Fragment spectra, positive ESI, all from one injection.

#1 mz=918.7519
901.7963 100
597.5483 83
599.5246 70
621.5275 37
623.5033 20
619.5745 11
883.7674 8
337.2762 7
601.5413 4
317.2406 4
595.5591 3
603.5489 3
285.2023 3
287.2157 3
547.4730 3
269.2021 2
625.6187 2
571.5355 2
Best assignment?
Best ion formula, uncertain: C59H100NO6+. Eluted at 26.2 min.
Peaks:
597.5483 C40H71NO2+•
599.5246 C36H71O6+
601.5413 C36H73O6+
623.5033 C41H67O4+

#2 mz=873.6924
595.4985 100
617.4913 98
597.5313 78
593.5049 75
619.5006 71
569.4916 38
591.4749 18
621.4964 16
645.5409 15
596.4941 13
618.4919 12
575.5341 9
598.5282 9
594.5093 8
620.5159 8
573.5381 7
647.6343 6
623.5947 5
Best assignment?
Best ion formula, uncertain: C55H94NaO6+. A better scan would help confirm this. Eluted at 26.5 min.

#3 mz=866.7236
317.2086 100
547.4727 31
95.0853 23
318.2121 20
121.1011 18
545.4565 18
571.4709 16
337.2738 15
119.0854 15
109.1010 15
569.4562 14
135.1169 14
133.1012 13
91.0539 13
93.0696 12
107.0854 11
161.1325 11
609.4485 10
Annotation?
Ion formula C55H96NO6+; adduct and structure open. Class: Glycerolipids. Eluted at 26.2 min.
Peaks:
91.0539 C7H7+
93.0696 C7H9+
95.0853 C7H11+
107.0854 C8H11+
109.1010 C8H13+
119.0854 C9H11+
121.1011 C9H13+
133.1012 C10H13+
135.1169 C10H15+
161.1325 C12H17+
337.2738 C21H37O3+
545.4565 C35H61O4+
547.4727 C35H63O4+
569.4562 C37H61O4+
571.4709 C37H63O4+
609.4485 C39H61O5+

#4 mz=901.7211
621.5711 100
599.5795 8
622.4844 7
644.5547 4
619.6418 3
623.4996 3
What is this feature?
Ion formula C57H98NaO6+; adduct and structure open. A better scan would help confirm this. Eluted at 26.8 min.

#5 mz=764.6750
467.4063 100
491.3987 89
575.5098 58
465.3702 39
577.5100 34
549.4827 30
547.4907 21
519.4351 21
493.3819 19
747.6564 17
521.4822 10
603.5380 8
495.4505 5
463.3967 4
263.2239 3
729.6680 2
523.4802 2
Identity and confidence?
Ion formula C47H90NO6+; adduct and structure open. Eluted at 26.1 min.

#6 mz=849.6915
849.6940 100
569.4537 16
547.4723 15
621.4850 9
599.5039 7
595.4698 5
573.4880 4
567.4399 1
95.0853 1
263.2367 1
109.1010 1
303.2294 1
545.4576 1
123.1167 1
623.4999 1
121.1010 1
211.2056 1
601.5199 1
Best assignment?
Best ion formula, uncertain: C53H94NaO6+. Eluted at 26.7 min.
Peaks:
95.0853 C7H11+
109.1010 C8H13+
121.1010 C9H13+
123.1167 C9H15+
211.2056 C14H27O+
263.2367 C18H31O+
303.2294 C18H32NaO2+
545.4576 C35H61O4+
547.4723 C35H63O4+
573.4880 C37H65O4+
599.5039 C39H67O4+
601.5199 C39H69O4+
621.4850 C39H66NaO4+
623.4999 C39H68NaO4+
849.6940 C53H94NaO6+ (precursor)

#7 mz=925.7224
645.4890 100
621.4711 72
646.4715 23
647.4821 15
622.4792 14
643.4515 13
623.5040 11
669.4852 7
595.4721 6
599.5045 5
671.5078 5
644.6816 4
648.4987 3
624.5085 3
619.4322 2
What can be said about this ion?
Best ion formula, uncertain: C59H98NaO6+. A better scan would help confirm this. Eluted at 26.7 min.

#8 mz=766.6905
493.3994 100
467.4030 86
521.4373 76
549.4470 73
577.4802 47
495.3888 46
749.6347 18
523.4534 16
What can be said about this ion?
Best ion formula, uncertain: C47H92NO6+. Some main peaks are unassigned, so the spectrum may be mixed. Eluted at 26.6 min.

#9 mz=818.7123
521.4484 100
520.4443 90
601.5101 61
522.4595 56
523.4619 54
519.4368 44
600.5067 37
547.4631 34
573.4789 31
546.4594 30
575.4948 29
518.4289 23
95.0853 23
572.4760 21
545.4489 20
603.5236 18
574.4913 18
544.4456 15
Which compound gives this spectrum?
Best ion formula, uncertain: C51H94NO6+. The selected precursor is its M+2 isotope peak. Eluted at 26.2 min.

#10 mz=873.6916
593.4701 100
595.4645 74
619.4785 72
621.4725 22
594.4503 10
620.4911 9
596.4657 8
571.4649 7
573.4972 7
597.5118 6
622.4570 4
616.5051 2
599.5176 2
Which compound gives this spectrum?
Best ion formula, uncertain: C55H94NaO6+. A better scan would help confirm this. Eluted at 26.3 min.

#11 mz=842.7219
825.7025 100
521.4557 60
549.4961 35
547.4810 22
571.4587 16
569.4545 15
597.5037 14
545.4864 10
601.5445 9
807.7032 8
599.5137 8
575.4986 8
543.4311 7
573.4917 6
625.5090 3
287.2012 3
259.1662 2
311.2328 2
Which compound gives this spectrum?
Ion formula C53H96NO6+; adduct and structure open. Eluted at 26.5 min.

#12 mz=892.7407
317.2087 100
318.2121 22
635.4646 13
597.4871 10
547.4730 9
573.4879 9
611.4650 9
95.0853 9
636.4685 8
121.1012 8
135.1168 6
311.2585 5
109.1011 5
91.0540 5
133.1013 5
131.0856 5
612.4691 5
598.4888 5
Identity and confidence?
Ion formula C57H98NO6+; adduct and structure open. Eluted at 26.3 min.

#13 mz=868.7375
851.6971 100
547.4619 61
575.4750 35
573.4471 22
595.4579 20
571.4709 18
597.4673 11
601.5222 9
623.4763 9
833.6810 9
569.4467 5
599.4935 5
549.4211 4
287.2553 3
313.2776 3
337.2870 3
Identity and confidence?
Best ion formula, uncertain: C55H98NO6+. Eluted at 26.6 min.

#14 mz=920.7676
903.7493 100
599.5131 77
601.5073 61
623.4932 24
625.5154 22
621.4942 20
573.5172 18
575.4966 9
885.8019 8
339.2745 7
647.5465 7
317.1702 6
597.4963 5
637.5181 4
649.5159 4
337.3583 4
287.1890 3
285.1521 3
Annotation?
Ion formula C59H102NO6+; adduct and structure open. Eluted at 26.8 min.

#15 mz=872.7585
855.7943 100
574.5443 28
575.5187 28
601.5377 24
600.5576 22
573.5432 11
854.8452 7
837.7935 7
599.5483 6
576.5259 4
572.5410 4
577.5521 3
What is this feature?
Ion formula C55H100NO6+; adduct and structure open. The selected precursor is its M+2 isotope peak. Eluted at 26.8 min.

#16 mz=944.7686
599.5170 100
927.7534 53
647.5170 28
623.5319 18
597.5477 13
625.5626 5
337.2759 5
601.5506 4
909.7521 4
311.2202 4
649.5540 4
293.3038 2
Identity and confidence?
Best ion formula, uncertain: C61H102NO6+. Eluted at 26.5 min.
Peaks:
597.5477 C40H71NO2+•
599.5170 C43H67O+

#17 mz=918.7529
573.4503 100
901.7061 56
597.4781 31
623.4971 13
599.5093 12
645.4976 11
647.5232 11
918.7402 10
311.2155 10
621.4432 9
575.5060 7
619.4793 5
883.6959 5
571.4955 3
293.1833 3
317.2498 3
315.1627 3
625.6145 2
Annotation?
Best ion formula, uncertain: C59H100NO6+. Eluted at 26.5 min.
Peaks:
573.4503 C36H61O5+
645.4976 C39H67NO6+•
647.5232 C40H71O6+

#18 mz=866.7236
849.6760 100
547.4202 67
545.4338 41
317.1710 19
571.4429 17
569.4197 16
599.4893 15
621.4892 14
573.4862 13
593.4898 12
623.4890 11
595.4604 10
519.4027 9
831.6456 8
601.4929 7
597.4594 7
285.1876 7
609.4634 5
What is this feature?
Best ion formula, uncertain: C55H96NO6+. A better scan would help confirm this. Eluted at 26.2 min.

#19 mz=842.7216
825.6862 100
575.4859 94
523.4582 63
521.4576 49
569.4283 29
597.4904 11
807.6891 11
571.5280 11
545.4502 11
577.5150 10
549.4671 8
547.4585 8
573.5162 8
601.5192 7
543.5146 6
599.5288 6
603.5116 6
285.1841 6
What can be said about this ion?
Ion formula C53H96NO6+; adduct and structure open. Eluted at 26.6 min.

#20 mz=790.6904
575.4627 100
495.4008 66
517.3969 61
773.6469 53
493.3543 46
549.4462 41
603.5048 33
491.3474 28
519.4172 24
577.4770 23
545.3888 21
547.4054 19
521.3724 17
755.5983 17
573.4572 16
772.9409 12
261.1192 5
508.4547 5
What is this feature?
Ion formula C49H92NO6+; adduct and structure open. A better scan would help confirm this. Eluted at 26.4 min.

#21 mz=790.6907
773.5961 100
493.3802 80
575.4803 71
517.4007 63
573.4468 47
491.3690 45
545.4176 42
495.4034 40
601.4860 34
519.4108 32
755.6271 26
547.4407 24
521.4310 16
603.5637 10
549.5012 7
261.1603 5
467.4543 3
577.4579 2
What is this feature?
Best ion formula, uncertain: C49H92NO6+. Some main peaks are unassigned, so the spectrum may be mixed. Eluted at 26.2 min.

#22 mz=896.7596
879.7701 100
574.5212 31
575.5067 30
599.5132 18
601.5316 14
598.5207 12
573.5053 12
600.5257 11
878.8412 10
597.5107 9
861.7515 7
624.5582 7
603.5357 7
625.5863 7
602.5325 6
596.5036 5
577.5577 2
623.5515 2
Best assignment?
Best ion formula, uncertain: C57H100NO6+. The selected precursor is its M+2 isotope peak. Eluted at 26.6 min.

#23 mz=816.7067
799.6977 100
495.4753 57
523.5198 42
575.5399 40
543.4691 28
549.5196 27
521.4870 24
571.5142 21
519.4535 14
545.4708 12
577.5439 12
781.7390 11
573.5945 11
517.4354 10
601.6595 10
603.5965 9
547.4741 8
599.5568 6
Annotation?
Best ion formula, uncertain: C51H94NO6+. Eluted at 26.5 min.

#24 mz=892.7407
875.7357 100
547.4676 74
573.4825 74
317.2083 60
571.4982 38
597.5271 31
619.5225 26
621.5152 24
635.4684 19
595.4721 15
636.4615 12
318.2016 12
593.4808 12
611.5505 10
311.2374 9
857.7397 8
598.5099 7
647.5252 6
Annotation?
Best ion formula, uncertain: C57H98NO6+. A better scan would help confirm this. Eluted at 26.3 min.

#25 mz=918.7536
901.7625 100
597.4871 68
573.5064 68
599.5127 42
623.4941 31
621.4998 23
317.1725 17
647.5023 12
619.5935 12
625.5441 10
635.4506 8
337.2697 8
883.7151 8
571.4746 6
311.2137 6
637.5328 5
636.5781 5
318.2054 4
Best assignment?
Best ion formula, uncertain: C59H100NO6+. Eluted at 26.4 min.
Peaks:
573.5064 C34H69O6+
597.4871 C39H65O4+
625.5441 C41H71NO3+•
647.5023 C43H67O4+
883.7151 C59H95O5+

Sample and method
Acquired on: LTQ Velos ETD
Study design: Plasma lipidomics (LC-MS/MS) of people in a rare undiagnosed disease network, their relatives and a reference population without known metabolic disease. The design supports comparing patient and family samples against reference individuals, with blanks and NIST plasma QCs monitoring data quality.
Method: LC-MS/MS lipidomics positive mode
Run type: pooled QC
Dataset: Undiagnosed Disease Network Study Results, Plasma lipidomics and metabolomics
